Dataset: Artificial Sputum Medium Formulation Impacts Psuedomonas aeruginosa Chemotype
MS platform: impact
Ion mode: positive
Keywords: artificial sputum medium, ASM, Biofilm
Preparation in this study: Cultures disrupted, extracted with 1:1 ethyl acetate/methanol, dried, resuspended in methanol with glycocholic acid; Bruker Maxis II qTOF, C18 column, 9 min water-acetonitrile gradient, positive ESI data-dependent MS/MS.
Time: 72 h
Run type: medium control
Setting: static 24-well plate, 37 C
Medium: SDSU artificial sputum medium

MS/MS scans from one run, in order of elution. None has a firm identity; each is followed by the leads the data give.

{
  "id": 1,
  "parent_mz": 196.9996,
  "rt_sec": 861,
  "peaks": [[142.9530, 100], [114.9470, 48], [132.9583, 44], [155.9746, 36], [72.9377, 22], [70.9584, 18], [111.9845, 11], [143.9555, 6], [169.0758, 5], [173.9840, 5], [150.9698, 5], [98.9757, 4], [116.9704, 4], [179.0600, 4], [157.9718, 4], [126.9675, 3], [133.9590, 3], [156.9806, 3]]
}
Likely inorganic or metal-containing ion.

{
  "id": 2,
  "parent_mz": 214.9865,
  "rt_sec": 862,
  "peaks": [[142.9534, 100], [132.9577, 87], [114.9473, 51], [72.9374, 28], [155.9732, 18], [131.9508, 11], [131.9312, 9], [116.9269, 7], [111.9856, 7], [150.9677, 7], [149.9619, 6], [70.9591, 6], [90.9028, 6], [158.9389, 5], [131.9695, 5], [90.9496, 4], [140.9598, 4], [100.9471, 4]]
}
Likely inorganic or metal-containing ion.

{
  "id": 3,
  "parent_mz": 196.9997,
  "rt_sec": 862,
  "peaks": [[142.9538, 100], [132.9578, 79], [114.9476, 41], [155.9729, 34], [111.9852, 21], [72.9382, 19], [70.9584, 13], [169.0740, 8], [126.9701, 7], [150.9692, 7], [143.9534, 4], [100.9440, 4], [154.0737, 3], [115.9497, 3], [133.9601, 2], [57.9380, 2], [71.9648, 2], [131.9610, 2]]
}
Likely inorganic or metal-containing ion.

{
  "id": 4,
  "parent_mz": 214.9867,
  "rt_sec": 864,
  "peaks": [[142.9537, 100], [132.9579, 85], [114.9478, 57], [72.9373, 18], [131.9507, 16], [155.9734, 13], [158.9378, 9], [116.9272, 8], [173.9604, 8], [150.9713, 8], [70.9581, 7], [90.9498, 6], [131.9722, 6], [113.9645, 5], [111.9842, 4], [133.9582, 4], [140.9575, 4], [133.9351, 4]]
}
Likely inorganic or metal-containing ion.

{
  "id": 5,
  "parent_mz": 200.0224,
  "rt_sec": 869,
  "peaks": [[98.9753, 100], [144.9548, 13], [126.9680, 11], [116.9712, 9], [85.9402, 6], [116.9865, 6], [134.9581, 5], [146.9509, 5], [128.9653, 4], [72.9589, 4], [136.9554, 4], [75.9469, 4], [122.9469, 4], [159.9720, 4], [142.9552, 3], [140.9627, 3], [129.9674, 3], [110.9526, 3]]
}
Likely inorganic or metal-containing ion.

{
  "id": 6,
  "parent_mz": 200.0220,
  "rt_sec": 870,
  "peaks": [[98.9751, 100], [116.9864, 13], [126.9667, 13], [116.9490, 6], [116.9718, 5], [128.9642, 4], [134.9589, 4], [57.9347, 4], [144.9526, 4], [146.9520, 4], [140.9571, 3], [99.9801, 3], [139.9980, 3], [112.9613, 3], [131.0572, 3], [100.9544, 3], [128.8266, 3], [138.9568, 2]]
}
Likely inorganic or metal-containing ion.

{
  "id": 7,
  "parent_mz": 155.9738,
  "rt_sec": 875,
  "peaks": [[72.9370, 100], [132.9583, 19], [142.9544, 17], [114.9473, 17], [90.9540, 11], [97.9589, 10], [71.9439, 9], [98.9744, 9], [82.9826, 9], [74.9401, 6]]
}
Likely inorganic or metal-containing ion.

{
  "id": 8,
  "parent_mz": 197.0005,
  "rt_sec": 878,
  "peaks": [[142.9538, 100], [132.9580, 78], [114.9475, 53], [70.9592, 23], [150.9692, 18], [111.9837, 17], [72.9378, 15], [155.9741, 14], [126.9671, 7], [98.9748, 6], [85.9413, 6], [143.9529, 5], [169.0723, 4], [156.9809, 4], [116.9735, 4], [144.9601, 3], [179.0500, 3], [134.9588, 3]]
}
Likely inorganic or metal-containing ion.
